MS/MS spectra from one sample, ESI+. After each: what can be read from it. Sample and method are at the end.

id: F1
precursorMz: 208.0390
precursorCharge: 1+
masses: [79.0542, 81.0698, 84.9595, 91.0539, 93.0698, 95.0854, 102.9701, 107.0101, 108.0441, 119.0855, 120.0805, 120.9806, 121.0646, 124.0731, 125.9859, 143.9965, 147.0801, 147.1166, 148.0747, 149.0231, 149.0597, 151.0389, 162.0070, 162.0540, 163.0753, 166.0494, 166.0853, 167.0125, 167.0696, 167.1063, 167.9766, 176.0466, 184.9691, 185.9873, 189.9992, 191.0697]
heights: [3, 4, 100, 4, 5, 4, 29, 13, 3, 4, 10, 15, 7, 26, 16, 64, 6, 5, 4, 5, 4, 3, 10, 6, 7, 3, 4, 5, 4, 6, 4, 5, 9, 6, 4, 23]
No annotation. Retention 63 s.

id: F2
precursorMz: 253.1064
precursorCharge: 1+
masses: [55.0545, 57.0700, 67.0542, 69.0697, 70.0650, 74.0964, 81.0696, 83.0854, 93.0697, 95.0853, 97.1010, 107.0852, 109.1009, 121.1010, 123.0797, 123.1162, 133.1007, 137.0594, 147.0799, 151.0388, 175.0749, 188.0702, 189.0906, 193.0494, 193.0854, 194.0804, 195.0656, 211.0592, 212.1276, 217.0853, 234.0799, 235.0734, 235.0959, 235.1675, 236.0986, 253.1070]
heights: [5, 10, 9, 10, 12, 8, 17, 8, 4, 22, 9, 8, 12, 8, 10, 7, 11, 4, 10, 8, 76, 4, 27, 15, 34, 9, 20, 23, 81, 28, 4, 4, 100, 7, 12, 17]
Neutral losses: H2O to 235.0959, 2 H2O to 217.0853, C2H4O2 to 193.0854, CH2O2 + H2O to 189.0906. Low-mass fragments fit 133.1007 C10H13+, 123.1162 C9H15+, 109.1009 C8H13+, 107.0852 C8H11+, 97.1010 C7H13+, 95.0853 C7H11+, 83.0854 C6H11+, 81.0696 C6H9+, 74.0964 C4H12N+, 70.0650 C4H8N+, 69.0697 C5H9+, 67.0542 C5H7+, 57.0700 C4H9+. Retention 63 s.

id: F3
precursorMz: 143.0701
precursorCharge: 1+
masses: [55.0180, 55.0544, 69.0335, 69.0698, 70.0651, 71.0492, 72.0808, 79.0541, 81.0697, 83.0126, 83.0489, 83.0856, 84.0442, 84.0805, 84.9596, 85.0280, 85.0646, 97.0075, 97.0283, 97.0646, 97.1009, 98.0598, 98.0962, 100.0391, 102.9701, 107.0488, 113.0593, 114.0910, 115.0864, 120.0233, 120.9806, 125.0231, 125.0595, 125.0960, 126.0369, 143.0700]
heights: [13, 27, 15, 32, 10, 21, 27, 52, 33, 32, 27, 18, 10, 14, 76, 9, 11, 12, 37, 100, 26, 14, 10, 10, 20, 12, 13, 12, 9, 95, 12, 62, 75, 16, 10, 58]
Neutral losses: H2O to 125.0595, CH2O2 to 97.0646, C2H6O to 97.0283, CH2O2 + H2O to 79.0541. Low-mass fragments fit 125.0595 C7H9O2+, 113.0593 C6H9O2+, 100.0391 C4H6NO2+, 98.0598 C5H8NO+, 97.0646 C6H9O+, 97.0283 C5H5O2+, 85.0646 C5H9O+, 85.0280 C4H5O2+, 84.0442 C4H6NO+, 83.0856 C6H11+, 83.0489 C5H7O+, 83.0126 C4H3O2+, 81.0697 C6H9+, 79.0541 C6H7+, 71.0492 C4H7O+, 70.0651 C4H8N+, 69.0698 C5H9+, 69.0335 C4H5O+, 55.0544 C4H7+, 55.0180 C3H3O+. Retention 64 s.

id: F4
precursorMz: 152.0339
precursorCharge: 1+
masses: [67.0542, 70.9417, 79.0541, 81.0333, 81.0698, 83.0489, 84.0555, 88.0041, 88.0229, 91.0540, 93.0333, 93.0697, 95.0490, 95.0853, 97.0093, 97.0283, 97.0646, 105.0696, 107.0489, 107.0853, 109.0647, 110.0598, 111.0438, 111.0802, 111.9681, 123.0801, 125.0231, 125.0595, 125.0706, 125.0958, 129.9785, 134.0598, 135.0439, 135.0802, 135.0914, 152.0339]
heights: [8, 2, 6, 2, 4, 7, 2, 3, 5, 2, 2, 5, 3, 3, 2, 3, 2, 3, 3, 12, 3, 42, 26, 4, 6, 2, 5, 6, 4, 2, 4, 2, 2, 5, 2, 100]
Neutral losses: HCN to 125.0231. Low-mass fragments fit 125.0231 C6H5O3+, 97.0283 C5H5O2+. Retention 65 s.

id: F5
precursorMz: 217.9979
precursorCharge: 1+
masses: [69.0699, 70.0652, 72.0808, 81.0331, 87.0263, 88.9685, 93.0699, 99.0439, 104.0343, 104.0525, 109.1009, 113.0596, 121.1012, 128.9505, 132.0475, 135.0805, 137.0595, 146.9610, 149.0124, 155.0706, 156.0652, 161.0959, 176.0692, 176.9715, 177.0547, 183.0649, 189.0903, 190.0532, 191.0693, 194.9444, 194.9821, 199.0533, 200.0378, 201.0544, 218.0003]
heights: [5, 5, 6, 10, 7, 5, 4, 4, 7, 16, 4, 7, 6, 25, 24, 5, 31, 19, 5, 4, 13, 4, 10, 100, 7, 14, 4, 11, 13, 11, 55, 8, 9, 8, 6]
Best ion formula, uncertain: C6H7ClFNNaO3+. This scan alone may not settle the call. Retention 65 s.

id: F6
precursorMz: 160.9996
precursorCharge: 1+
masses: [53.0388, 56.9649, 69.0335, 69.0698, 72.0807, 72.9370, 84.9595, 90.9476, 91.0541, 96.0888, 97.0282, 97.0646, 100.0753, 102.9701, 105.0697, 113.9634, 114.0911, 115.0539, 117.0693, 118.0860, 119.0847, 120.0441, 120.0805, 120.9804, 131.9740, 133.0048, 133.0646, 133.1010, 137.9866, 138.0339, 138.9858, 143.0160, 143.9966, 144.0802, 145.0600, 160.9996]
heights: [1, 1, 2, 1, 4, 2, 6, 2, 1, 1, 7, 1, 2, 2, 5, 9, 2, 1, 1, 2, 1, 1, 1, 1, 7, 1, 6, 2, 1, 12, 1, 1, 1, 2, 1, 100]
Best ion formula, uncertain: C7H6KO2+. Another ion of the same compound would help confirm this. Retention 66 s.

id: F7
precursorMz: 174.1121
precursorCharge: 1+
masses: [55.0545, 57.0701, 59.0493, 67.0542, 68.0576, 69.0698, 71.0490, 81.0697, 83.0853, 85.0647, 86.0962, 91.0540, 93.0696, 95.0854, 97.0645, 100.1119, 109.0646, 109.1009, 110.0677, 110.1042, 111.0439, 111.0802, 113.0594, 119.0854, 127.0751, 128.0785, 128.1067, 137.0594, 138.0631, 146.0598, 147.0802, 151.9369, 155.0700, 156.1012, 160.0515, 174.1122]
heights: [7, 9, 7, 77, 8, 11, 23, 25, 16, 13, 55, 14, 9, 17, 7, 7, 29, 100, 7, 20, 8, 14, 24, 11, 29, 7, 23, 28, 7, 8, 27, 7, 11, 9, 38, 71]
The ion is C8H16NO3+. Retention 67 s.
Fragment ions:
- 55.0545 C4H7+
- 57.0701 C4H9+
- 59.0493 C3H7O+
- 67.0542 C5H7+
- 69.0698 C5H9+
- 71.0490 C4H7O+
- 81.0697 C6H9+ (loss of C2H7NO3)
- 83.0853 C6H11+ (loss of C2H5NO3)
- 85.0647 C5H9O+ (loss of C3H7NO2)
- 86.0962 C5H12N+ (loss of C3H4O3)
- 91.0540 C7H7+ (loss of CH9NO3)
- 93.0696 C7H9+ (loss of CH7NO3)
- 95.0854 C7H11+ (loss of CH5NO3)
- 97.0645 C6H9O+ (loss of C2H7NO2)
- 100.1119 C6H14N+ (loss of C2H2O3)
- 109.0646 C7H9O+ (loss of CH7NO2)
- 111.0439 C6H7O2+ (loss of C2H9NO)
- 111.0802 C7H11O+ (loss of CH5NO2)
- 113.0594 C6H9O2+ (loss of C2H7NO)
- 127.0751 C7H11O2+ (loss of CH5NO)
- 128.1067 C7H14NO+ (loss of CH2O2)
- 156.1012 C8H14NO2+ (loss of H2O)
- 174.1122 C8H16NO3+ (precursor)

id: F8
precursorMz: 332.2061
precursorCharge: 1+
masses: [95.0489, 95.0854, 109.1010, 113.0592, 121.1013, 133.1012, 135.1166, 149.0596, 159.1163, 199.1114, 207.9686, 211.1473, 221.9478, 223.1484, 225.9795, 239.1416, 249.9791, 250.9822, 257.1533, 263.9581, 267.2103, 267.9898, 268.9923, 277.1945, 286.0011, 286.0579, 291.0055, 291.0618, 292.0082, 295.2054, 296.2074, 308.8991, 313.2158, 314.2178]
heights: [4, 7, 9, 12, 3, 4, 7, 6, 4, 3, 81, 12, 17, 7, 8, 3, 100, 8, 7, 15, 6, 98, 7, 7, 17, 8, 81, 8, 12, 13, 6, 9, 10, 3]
Best ion formula, uncertain: C16H30NO6+. This scan alone may not settle the call. Some main peaks are unassigned, so the spectrum may be mixed. Retention 67 s.

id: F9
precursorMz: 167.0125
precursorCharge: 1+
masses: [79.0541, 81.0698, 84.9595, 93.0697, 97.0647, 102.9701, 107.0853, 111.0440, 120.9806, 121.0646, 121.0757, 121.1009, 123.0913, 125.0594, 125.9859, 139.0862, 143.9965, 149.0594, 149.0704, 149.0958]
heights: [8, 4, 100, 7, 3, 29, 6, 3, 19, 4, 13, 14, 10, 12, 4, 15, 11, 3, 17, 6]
Reads as inorganic or metal-containing ion. This scan alone may not settle the call. Retention 67 s.

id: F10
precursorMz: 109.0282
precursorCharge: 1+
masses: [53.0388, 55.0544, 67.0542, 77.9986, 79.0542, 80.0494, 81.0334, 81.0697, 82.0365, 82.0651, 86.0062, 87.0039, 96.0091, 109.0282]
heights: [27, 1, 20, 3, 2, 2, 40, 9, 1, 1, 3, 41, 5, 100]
The ion is C6H5O2+. Retention 68 s.

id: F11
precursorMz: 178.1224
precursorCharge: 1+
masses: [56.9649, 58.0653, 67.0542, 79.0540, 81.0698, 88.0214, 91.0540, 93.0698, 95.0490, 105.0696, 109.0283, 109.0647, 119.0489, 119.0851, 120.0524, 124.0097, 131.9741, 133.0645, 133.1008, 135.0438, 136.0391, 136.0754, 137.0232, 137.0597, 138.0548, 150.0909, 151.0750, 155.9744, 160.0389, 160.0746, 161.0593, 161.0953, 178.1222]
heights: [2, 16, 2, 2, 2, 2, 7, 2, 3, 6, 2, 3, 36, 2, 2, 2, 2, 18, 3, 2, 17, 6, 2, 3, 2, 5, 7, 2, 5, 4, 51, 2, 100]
The ion is C11H16NO+. Retention 68 s.
Fragment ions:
- 58.0653 C3H8N+
- 81.0698 C6H9+ (loss of C5H7NO)
- 91.0540 C7H7+ (loss of C4H9NO)
- 95.0490 C6H7O+ (loss of C5H9N)
- 105.0696 C8H9+ (loss of C3H7NO)
- 109.0647 C7H9O+ (loss of C4H7N)
- 119.0489 C8H7O+ (loss of C3H9N)
- 133.0645 C9H9O+ (loss of C2H7N)
- 133.1008 C10H13+ (loss of CH3NO)
- 136.0754 C8H10NO+ (loss of C3H6)
- 150.0909 C9H12NO+ (loss of C2H4)
- 161.0953 C11H13O+ (loss of NH3)
- 178.1222 C11H16NO+ (precursor)
Chance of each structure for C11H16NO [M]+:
- (2-formylphenyl)methyl-trimethylazanium, C[N+](C)(C)Cc1ccccc1C=O (0.25)
- trimethyl(phenacyl)azanium, C[N+](C)(C)CC(=O)c1ccccc1 (0.04)
- (3-formylphenyl)methyl-trimethylazanium, C[N+](C)(C)Cc1cccc(C=O)c1 (0.03)
- not listed (0.68)

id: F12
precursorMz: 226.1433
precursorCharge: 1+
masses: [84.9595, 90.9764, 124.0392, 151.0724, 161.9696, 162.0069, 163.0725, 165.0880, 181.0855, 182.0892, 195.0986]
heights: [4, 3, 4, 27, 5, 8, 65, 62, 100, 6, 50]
Best ion formula, uncertain: C12H20NO3+. Some main peaks are unassigned, so the spectrum may be mixed. Retention 70 s.

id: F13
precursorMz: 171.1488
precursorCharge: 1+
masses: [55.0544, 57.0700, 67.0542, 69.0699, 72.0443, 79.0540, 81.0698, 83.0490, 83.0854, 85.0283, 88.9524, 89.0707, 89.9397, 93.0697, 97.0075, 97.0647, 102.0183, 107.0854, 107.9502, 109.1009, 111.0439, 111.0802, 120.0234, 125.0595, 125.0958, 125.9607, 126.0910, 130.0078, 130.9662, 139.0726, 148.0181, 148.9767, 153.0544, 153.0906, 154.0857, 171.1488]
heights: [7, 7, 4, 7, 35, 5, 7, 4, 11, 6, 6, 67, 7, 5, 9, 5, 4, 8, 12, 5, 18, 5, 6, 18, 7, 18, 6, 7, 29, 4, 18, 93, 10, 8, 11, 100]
Best ion formula, uncertain: C9H19N2O+. Retention 70 s.

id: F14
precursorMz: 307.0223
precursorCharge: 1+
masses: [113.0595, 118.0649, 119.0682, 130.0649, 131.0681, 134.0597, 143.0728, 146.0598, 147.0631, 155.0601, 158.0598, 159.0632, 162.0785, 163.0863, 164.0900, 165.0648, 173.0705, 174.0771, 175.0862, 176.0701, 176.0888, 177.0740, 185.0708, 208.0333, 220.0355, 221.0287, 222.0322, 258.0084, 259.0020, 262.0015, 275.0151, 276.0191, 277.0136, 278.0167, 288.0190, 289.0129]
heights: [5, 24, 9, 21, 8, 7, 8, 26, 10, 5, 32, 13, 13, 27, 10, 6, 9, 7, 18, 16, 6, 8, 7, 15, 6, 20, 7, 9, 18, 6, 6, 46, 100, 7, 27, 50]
Reads as metal adduct ion. Retention 70 s.

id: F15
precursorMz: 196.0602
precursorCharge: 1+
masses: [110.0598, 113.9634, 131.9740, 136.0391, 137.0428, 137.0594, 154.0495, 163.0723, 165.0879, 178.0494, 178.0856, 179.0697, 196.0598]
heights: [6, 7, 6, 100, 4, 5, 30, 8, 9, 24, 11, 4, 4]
Tentatively N-Acetyl Mesalazine, CC(=O)Nc1ccc(O)c(C(=O)O)c1 or a related isomer (C9H9NO4, [M+H]+). Class: Benzene and substituted derivatives. Retention 71 s.
Fragment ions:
- 110.0598 C6H8NO+ (loss of C3H2O3)
- 136.0391 C7H6NO2+ (loss of C2H4O2)
- 137.0594 C8H9O2+ (loss of CHNO2)
- 154.0495 C7H8NO3+ (loss of C2H2O)
- 178.0494 C9H8NO3+ (loss of H2O)
- 196.0598 C9H10NO4+ (precursor)
Chance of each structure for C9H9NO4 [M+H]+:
- 4-acetamidosalicylic acid, CC(=O)Nc1ccc(C(=O)O)c(O)c1 (0.09)
- N-Acetyl Mesalazine, CC(=O)Nc1ccc(O)c(C(=O)O)c1 (0.07)
- 3-Acetamido-4-hydroxybenzoic acid, CC(=O)Nc1cc(C(=O)O)ccc1O (0.03)
- not listed (0.81)

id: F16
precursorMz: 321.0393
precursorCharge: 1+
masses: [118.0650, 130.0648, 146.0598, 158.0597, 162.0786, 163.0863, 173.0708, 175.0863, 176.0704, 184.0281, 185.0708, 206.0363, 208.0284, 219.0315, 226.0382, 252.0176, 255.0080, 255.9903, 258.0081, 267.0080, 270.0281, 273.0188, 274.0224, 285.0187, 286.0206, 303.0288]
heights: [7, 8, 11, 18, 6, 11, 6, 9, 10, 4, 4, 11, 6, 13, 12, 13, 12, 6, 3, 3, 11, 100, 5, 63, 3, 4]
Tentatively NC(=O)c1ccc(C(O)C(CO)NC(=O)C(Cl)Cl)cc1 or a related isomer (C12H14Cl2N2O4, [M+H]+). Retention 72 s.
Fragment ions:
- 118.0650 C8H8N+
- 130.0648 C9H8N+
- 146.0598 C9H8NO+
- 158.0597 C10H8NO+
- 163.0863 C9H11N2O+
- 173.0708 C10H9N2O+
- 175.0863 C10H11N2O+
- 176.0704 C10H10NO2+
- 185.0708 C11H9N2O+
- 206.0363 C11H9ClNO+
- 208.0284 C8H12Cl2NO+
- 219.0315 C11H8ClN2O+
- 252.0176 C9H12Cl2NO3+ (loss of C3H3NO)
- 255.0080 C11H9Cl2N2O+ (loss of CH6O3)
- 273.0188 C11H11Cl2N2O2+ (loss of CH4O2)
- 285.0187 C12H11Cl2N2O2+ (loss of 2 H2O)
- 303.0288 C12H13Cl2N2O3+ (loss of H2O)
Chance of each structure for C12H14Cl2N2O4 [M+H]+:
- NC(=O)c1ccc(C(O)C(CO)NC(=O)C(Cl)Cl)cc1 (0.36)
- O=CNc1ccc(C(O)C(CO)NC(=O)C(Cl)Cl)cc1 (in silico) (0.03)
- not listed (0.61)

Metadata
Sample origin: Alternaria
Acquired on: Q Exactive
Extract: ethyl acetate
Material: fungal culture extract
Time: 3 weeks
Method: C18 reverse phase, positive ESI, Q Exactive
Study: Chemical and Genetic Fungal Diversity
